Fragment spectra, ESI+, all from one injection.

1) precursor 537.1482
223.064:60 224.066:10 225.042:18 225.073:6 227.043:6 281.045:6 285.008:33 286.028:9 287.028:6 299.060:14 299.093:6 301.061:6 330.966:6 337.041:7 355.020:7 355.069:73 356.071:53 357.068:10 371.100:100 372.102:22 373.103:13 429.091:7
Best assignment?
Reads as siloxane background ion. Confidence 0.95. RT 5.4 min.

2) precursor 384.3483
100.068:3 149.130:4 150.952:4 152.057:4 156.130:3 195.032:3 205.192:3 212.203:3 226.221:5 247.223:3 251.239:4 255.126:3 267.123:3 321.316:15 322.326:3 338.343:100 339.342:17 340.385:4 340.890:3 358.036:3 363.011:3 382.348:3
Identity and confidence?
Ion formula C23H46NO3+; adduct and structure open. A better scan would help confirm this. Confidence 0.93. RT 5.5 min.
Peaks:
  338.343 C22H44NO+ (CH2O2 lost)
  321.316 C22H41O+ (CH5NO2 lost)

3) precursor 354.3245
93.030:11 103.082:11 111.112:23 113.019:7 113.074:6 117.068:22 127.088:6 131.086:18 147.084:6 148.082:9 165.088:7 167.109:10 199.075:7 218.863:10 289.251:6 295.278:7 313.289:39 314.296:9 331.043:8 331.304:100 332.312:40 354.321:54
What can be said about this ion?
Small ions: 131.086 C10H11+. Formula: undetermined. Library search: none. RT 5.6 min.

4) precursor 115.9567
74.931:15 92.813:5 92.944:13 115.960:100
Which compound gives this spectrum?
Reads as inorganic or metal-containing ion. Confidence 0.80. RT 5.7 min.

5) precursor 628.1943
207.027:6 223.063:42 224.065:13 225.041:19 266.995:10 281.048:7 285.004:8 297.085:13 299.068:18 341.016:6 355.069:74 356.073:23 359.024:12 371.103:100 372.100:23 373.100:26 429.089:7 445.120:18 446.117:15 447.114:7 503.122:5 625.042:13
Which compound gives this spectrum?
Reads as siloxane background ion. Confidence 0.95. RT 5.7 min.

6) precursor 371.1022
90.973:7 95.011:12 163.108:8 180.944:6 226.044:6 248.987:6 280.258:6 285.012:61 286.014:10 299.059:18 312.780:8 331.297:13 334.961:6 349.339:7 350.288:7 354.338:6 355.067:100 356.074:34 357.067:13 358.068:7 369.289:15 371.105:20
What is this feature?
Ion formula probably C27H15O2+. Possibly formed in the source. Some main peaks are unassigned, so the spectrum may be mixed. RT 5.7 min.

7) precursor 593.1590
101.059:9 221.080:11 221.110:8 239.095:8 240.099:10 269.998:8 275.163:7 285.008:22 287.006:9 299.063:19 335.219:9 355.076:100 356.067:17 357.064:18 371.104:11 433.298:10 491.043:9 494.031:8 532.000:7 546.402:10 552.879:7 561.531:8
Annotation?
Reads as siloxane background ion. A better scan would help confirm this. Confidence 0.93. RT 5.7 min.

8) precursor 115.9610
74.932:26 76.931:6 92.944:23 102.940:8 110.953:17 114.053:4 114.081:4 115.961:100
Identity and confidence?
Reads as inorganic or metal-containing ion. A better scan would help confirm this. Confidence 0.77. RT 5.9 min.

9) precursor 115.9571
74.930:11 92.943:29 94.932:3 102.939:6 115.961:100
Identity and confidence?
Reads as inorganic or metal-containing ion. A better scan would help confirm this. Confidence 0.77. RT 5.9 min.

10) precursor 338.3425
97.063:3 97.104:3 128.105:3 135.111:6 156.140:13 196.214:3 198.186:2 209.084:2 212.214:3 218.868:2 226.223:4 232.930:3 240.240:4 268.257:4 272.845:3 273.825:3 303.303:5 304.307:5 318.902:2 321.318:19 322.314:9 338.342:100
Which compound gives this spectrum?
Ion formula probably C22H44NO+. RT 5.9 min.

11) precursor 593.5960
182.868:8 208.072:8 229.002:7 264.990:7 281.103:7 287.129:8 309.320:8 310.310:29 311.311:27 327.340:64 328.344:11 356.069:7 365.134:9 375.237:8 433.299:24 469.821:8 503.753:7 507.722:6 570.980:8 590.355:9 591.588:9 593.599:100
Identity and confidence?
Ion formula probably C38H77N2O2+. RT 5.9 min.

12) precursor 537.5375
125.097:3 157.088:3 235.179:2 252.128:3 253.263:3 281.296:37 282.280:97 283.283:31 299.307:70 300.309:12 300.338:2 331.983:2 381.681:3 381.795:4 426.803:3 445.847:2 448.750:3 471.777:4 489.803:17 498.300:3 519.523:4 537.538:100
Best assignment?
Tentatively N-[2-(hexadecanoylamino)ethyl]hexadecanamide, CCCCCCCCCCCCCCCC(=O)NCCNC(=O)CCCCCCCCCCCCCCC or a related isomer (C34H68N2O2, [M+H]+). Class: Fatty Acyls. Confidence 0.62. RT 5.9 min.
Candidates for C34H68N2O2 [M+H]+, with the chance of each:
  62% N-[2-(hexadecanoylamino)ethyl]hexadecanamide, CCCCCCCCCCCCCCCC(=O)NCCNC(=O)CCCCCCCCCCCCCCC
  38% other
Peaks:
  537.538 C34H69N2O2+ (precursor)
  299.307 C18H39N2O+
  282.280 C18H36NO+
  281.296 C18H37N2+

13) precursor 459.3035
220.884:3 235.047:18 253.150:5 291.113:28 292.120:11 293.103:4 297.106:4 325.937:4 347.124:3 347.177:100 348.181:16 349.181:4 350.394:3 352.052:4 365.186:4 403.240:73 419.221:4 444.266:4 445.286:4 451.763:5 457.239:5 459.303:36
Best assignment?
Likely formula C28H43O3P ([M+H]+, ion C28H44O3P+). Class: Benzene and substituted derivatives. Confidence 0.86. RT 6.0 min.
Candidates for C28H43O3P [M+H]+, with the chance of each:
  49% bis(2,4-ditert-butylphenyl) hydrogen phosphite, CC(C)(C)c1ccc(OP(O)Oc2ccc(C(C)(C)C)cc2C(C)(C)C)c(C(C)(C)C)c1
  3% bis(3,5-ditert-butylphenyl) hydrogen phosphite, CC(C)(C)c1cc(OP(O)Oc2cc(C(C)(C)C)cc(C(C)(C)C)c2)cc(C(C)(C)C)c1
  3% bis(3,4-ditert-butylphenyl) hydrogen phosphite, CC(C)(C)c1ccc(OP(O)Oc2ccc(C(C)(C)C)c(C(C)(C)C)c2)cc1C(C)(C)C
  45% other
Peaks:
  459.303 C28H44O3P+ (precursor)
  445.286 C27H42O3P+ (CH2 lost)
  403.240 C24H36O3P+ (C4H8 lost)
  347.177 C20H28O3P+
  291.113 C16H20O3P+

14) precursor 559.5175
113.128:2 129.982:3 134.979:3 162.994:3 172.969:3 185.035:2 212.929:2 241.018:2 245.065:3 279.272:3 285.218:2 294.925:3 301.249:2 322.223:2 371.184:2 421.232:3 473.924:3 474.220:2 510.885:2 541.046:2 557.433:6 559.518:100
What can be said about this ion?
Ion formula probably C34H68N2NaO2+. Another ion of the same compound would help confirm this. RT 6.0 min.

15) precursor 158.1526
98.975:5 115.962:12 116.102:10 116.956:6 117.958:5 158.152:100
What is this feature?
Ion formula probably C9H20NO+. A better scan would help confirm this. RT 6.0 min.

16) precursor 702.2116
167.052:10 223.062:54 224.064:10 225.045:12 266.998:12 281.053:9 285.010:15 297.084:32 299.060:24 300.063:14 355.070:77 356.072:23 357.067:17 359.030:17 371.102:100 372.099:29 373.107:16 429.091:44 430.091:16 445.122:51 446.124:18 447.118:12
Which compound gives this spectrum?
Reads as siloxane background ion. Confidence 0.95. RT 6.1 min.

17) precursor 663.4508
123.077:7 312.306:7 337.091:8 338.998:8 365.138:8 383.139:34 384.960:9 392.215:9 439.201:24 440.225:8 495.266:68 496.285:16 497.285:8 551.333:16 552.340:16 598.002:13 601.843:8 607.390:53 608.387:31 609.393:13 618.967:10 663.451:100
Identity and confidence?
Likely formula C42H63O4P ([M+H]+, ion C42H64O4P+). RT 6.3 min.

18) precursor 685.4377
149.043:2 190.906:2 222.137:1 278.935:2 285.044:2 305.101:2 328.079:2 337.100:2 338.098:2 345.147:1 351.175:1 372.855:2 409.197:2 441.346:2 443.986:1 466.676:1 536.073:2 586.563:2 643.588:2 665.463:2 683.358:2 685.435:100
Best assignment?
Ion formula probably C42H63NaO4P+. Another ion of the same compound would help confirm this. RT 6.3 min.

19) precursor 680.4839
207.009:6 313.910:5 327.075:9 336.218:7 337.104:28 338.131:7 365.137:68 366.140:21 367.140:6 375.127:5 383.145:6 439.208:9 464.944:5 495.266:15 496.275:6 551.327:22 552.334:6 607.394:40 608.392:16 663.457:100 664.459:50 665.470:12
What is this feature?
Likely Tris(2,4-di-tert-butylphenyl)phosphate, CC(C)(C)c1ccc(OP(=O)(Oc2ccc(C(C)(C)C)cc2C(C)(C)C)Oc2ccc(C(C)(C)C)cc2C(C)(C)C)c(C(C)(C)C)c1 (C42H63O4P, [M+NH4]+). A better scan would help confirm this. Confidence 0.71. RT 6.4 min.
Candidates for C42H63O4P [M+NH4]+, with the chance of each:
  71% Tris(2,4-di-tert-butylphenyl)phosphate, CC(C)(C)c1ccc(OP(=O)(Oc2ccc(C(C)(C)C)cc2C(C)(C)C)Oc2ccc(C(C)(C)C)cc2C(C)(C)C)c(C(C)(C)C)c1
  29% other
Peaks:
  663.457 C42H64O4P+ (NH3 lost)
  607.394 C38H56O4P+ (C4H11N lost)
  551.327 C34H48O4P+
  495.266 C30H40O4P+
  327.075 C18H16O4P+

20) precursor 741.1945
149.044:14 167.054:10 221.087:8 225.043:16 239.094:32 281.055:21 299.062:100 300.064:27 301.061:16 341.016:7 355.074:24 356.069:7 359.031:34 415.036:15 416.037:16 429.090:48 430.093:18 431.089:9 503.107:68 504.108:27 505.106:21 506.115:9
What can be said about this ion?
Reads as siloxane background ion. Confidence 0.95. RT 6.4 min.

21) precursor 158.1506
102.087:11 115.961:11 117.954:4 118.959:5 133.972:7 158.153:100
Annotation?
Reads as inorganic or metal-containing ion. A better scan would help confirm this. Confidence 0.72. RT 6.4 min.

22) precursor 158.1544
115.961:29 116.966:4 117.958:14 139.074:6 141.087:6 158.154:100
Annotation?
Reads as inorganic or metal-containing ion. A better scan would help confirm this. Confidence 0.74. RT 6.5 min.

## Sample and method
Organism or sample type: Homo sapiens
Mass spectrometer: maXis
Run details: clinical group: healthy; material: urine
Data set: DrugMetabolism
